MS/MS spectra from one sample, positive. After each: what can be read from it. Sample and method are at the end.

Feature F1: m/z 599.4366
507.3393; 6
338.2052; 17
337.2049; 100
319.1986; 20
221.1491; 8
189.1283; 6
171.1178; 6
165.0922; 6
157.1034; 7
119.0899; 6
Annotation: Small ions: 171.1178 C13H15+, 157.1034 C12H13+. Formula: undetermined. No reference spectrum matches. tR 10.8 min.

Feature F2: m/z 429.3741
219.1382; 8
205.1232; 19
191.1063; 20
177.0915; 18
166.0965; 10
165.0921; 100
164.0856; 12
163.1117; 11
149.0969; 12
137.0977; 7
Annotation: C29H49O2+; most likely C29H48O2 as [M+H]+. No structure assigned. Estimated probability 0.74. tR 16.5 min.
Structure candidates for C29H48O2 [M+H]+, most likely first: C=C(C)CCCC(C)CCCC(C)CCCC1(C)CCc2c(C)c(O)c(C)c(C)c2O1 (0.30); C=C(C)C(CCC(C)CCCC(C)C)CCC1(C)CCc2c(C)c(O)c(C)c(C)c2O1 (0.03); something else (0.67)
Peak assignments: m/z 137.0977 C9H13O+; m/z 149.0969 C10H13O+; m/z 163.1117 C11H15O+; m/z 165.0921 C10H13O2+; m/z 177.0915 C11H13O2+; m/z 191.1063 C12H15O2+; m/z 205.1232 C13H17O2+; m/z 219.1382 C14H19O2+

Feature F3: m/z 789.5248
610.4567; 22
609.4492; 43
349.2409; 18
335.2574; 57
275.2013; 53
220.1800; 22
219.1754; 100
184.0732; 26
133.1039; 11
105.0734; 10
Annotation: Ion formula probably C42H75N2NaO8P+. This ion alone may not settle the call. Estimated probability 0.50. tR 12.5 min.
Peak assignments: m/z 219.1754 C15H23O+

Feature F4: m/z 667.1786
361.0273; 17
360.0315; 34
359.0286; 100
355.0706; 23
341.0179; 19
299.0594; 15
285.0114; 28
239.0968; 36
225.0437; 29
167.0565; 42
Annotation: Reads as siloxane background ion. Estimated probability 0.95. tR 14.4 min.

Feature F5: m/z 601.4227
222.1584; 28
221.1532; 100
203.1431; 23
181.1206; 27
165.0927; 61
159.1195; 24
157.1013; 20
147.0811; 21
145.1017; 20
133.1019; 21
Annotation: Ion formula probably C40H57O4+. This scan alone may not settle the call. Estimated probability 0.73. tR 12.4 min.
Peak assignments: m/z 133.1019 C10H13+; m/z 145.1017 C11H13+; m/z 147.0811 C10H11O+; m/z 157.1013 C12H13+; m/z 165.0927 C10H13O2+; m/z 203.1431 C14H19O+; m/z 221.1532 C14H21O2+

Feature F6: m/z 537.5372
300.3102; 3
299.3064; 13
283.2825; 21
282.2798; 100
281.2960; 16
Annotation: Tentatively N-[2-(hexadecanoylamino)ethyl]hexadecanamide, CCCCCCCCCCCCCCCC(=O)NCCNC(=O)CCCCCCCCCCCCCCC or a related isomer (C34H68N2O2, [M+H]+). Estimated probability 0.51. tR 15.2 min.
Structure candidates for C34H68N2O2 [M+H]+, most likely first: N-[2-(hexadecanoylamino)ethyl]hexadecanamide, CCCCCCCCCCCCCCCC(=O)NCCNC(=O)CCCCCCCCCCCCCCC (0.50); something else (0.50)
Peak assignments: m/z 281.2960 C18H37N2+; m/z 282.2798 C18H36NO+; m/z 299.3064 C18H39N2O+

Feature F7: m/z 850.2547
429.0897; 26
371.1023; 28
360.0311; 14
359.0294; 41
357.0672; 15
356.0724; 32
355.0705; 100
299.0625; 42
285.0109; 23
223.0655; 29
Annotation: Reads as siloxane background ion. Estimated probability 0.95. tR 16.2 min.

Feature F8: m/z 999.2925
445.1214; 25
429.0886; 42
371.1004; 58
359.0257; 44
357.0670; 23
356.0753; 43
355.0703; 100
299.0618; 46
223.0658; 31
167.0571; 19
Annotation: Reads as siloxane background ion. Estimated probability 0.95. tR 16.4 min.

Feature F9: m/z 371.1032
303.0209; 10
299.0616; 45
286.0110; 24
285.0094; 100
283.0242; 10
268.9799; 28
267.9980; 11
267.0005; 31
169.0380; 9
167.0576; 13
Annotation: Reads as siloxane background ion. Estimated probability 0.95. tR 11.8 min.

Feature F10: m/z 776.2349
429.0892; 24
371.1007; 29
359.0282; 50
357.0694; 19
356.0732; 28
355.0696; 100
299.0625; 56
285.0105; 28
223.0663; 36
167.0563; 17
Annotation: Reads as siloxane background ion. Estimated probability 0.95. tR 15.4 min.

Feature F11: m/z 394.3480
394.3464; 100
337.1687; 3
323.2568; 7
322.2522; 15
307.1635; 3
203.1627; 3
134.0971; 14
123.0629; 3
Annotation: Composition C28H44N+; not identified further. This scan alone may not settle the call. tR 15.3 min.

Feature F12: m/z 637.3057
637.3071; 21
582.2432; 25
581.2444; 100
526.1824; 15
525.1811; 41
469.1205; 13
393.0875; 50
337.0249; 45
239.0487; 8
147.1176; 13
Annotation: Ion formula probably C33H51O8P2+. Estimated probability 0.58. tR 11.4 min.
Structure candidates for C33H50O8P2 [M+H]+, most likely first: CC(C)(C)c1ccc(OP2(=O)OCC3(CO2)COP(=O)(Oc2ccc(C(C)(C)C)cc2C(C)(C)C)OC3)c(C(C)(C)C)c1 (0.47); something else (0.53)
Peak assignments: m/z 147.1176 C11H15+; m/z 393.0875 C15H23O8P2+; m/z 469.1205 C21H27O8P2+; m/z 525.1811 C25H35O8P2+; m/z 581.2444 C29H43O8P2+ (C4H8 lost); m/z 637.3071 C33H51O8P2+ precursor

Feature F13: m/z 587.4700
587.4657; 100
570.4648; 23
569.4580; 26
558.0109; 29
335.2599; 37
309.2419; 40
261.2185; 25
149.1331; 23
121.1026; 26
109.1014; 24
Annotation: Ion formula probably C37H63O5+. tR 14.5 min.
Peak assignments: m/z 109.1014 C8H13+; m/z 121.1026 C9H13+; m/z 149.1331 C11H17+; m/z 309.2419 C19H33O3+; m/z 335.2599 C21H35O3+; m/z 569.4580 C37H61O4+ (H2O lost); m/z 587.4657 C37H63O5+ precursor

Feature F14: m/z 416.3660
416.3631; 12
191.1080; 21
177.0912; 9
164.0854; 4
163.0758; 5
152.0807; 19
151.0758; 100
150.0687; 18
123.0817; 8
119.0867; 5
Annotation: Small ions: 119.0867 C9H11+. Candidate ion formulas, none certain: C26H46N3O+ (56% of fragment height). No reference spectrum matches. tR 16.1 min.

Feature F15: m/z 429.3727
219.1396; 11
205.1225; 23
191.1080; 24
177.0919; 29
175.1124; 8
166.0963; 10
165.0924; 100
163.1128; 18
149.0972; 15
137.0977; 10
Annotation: C29H49O2+; most likely C29H48O2 as [M+H]+. No structure assigned. Estimated probability 0.72. tR 15.5 min.
Structure candidates for C29H48O2 [M+H]+, most likely first: C=C(C)CCCC(C)CCCC(C)CCCC1(C)CCc2c(C)c(O)c(C)c(C)c2O1 (0.30); C=C(C)C(CCC(C)CCCC(C)C)CCC1(C)CCc2c(C)c(O)c(C)c(C)c2O1 (0.03); something else (0.67)
Peak assignments: m/z 137.0977 C9H13O+; m/z 149.0972 C10H13O+; m/z 163.1128 C11H15O+; m/z 165.0924 C10H13O2+; m/z 175.1124 C12H15O+; m/z 177.0919 C11H13O2+; m/z 191.1080 C12H15O2+; m/z 205.1225 C13H17O2+; m/z 219.1396 C14H19O2+

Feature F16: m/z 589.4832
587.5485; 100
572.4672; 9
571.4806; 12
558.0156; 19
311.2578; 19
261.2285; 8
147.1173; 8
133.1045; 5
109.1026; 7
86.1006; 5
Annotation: Ion formula probably C37H65O5+. Some main peaks are unassigned, so the spectrum may be mixed. tR 15.1 min.

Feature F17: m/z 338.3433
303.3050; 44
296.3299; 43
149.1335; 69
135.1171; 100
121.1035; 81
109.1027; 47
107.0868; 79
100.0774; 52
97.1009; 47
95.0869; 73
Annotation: C22H44NO+; most likely C22H43NO as [M+H]+. No structure assigned. Estimated probability 0.97. tR 13.7 min.
Peak assignments: m/z 95.0869 C7H11+; m/z 97.1009 C7H13+; m/z 100.0774 C5H10NO+; m/z 107.0868 C8H11+; m/z 109.1027 C8H13+; m/z 135.1171 C10H15+; m/z 149.1335 C11H17+; m/z 303.3050 C22H39+ (H2O + NH3 lost)

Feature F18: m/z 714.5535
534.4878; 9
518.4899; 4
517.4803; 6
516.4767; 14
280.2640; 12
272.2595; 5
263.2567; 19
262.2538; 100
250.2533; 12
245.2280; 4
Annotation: C40H76NO9+; most likely C40H75NO9 as [M+H]+. No structure assigned. Estimated probability 0.99. tR 14.1 min.
Peak assignments: m/z 250.2533 C17H32N+; m/z 262.2538 C18H32N+; m/z 272.2595 C16H34NO2+; m/z 280.2640 C18H34NO+; m/z 534.4878 C34H64NO3+

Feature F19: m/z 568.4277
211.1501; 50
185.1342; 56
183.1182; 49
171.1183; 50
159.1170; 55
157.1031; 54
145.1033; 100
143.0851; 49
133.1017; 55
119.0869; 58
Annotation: Small ions: 171.1183 C13H15+, 157.1031 C12H13+, 145.1033 C11H13+, 119.0869 C9H11+. Formula: undetermined. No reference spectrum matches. tR 13.7 min.

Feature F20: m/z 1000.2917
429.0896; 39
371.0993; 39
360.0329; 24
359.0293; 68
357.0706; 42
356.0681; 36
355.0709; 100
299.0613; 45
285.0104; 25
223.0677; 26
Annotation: Reads as siloxane background ion. Estimated probability 0.95. tR 16.4 min.

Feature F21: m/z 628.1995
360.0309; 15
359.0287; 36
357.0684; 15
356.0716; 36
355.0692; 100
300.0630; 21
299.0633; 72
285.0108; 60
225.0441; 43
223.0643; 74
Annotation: Reads as siloxane background ion. Estimated probability 0.95. tR 13.2 min.

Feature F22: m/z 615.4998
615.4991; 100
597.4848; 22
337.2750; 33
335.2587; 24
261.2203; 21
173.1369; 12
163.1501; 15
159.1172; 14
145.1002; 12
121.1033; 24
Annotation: Ion formula probably C39H67O5+. Estimated probability 0.86. tR 15.3 min.
Peak assignments: m/z 121.1033 C9H13+; m/z 159.1172 C12H15+; m/z 163.1501 C12H19+; m/z 335.2587 C21H35O3+; m/z 337.2750 C21H37O3+; m/z 615.4991 C39H67O5+ precursor

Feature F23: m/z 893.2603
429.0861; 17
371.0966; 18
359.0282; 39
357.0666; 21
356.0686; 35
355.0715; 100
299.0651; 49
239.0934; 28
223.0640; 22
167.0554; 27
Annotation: Reads as siloxane background ion. Estimated probability 0.95. tR 16.2 min.

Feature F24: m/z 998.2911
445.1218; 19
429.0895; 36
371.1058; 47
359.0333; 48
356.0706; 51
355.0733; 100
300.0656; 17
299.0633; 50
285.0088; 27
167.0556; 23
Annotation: Reads as siloxane background ion. Estimated probability 0.95. tR 16.4 min.

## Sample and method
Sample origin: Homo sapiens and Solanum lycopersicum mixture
MS platform: maXis
Sample: extract: 70/30 methanol/water, SPE Oasis HLB; material: mixture of human serum (NIST SRM 1950), human fecal extracts and tomato seedling extract; serum percent: 75
Data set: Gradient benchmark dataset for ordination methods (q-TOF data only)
